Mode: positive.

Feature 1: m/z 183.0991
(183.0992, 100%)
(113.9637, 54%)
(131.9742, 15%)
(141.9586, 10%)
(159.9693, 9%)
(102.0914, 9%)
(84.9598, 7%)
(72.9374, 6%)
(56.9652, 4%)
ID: Likely inorganic or metal-containing ion. A better scan would help confirm this. Eluted at 0.7 min.

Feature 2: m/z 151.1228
(108.0807, 100%) [C7H10N+ loss of C2H5N]
(151.1230, 55%) [precursor]
(128.0192, 33%)
(134.0964, 27%) [C9H12N+ loss of NH3]
(59.0496, 24%)
(100.0243, 18%)
(56.9652, 16%)
(89.0597, 15%)
(105.0033, 10%)
(129.0203, 8%)
(84.9598, 6%)
(118.0349, 6%)
(146.0298, 5%)
(111.0203, 5%)
ID: Ion C9H15N2+, likely [M+H]+ of C9H14N2; structure open. A better scan would help confirm this. Eluted at 0.7 min.

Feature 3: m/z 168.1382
(168.1384, 100%) [precursor]
(84.9598, 27%)
(111.0805, 25%) [C7H11O+ loss of C3H7N]
(110.0965, 17%) [C7H12N+ loss of C3H6O]
(56.9653, 12%)
(107.0855, 8%) [C8H11+ loss of C2H7NO]
(150.1278, 8%) [C10H16N+ loss of H2O]
(151.1119, 7%) [C10H15O+ loss of NH3]
(145.0264, 7%)
(102.9703, 7%)
(126.0549, 6%)
(109.1012, 6%) [C8H13+ loss of C2H5NO]
(123.0805, 4%) [C8H11O+ loss of C2H7N]
(154.0317, 4%)
ID: Ion C10H18NO+, likely [M+H]+ of C10H17NO; structure open. Eluted at 0.7 min.

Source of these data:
Species: Homo sapiens
Acquired on: Q Exactive
Study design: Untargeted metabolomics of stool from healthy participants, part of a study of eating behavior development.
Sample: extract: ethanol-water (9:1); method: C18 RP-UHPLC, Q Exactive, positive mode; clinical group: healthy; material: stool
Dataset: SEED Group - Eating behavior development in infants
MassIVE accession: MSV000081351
